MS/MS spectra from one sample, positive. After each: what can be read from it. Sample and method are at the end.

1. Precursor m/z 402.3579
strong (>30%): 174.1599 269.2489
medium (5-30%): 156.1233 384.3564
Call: Ion formula probably C23H48NO4+. Retention 610 s.

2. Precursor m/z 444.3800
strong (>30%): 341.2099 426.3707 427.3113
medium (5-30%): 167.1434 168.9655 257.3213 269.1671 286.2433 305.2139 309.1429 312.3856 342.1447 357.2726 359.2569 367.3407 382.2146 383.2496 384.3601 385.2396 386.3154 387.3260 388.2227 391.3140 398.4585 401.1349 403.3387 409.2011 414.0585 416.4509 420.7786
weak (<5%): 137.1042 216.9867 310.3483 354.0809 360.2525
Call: Reads as siloxane background ion. A better scan would help confirm this. Retention 611 s.

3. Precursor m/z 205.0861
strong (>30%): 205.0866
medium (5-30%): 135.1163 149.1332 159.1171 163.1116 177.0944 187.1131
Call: Ion formula probably C12H13O3+. A better scan would help confirm this. Retention 614 s.

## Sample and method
Source: Homo sapiens
Acquired on: LTQ Velos ETD
Clinical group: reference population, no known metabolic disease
Material: cerebrospinal fluid
Method: LC-MS/MS lipidomics, positive mode
Dataset: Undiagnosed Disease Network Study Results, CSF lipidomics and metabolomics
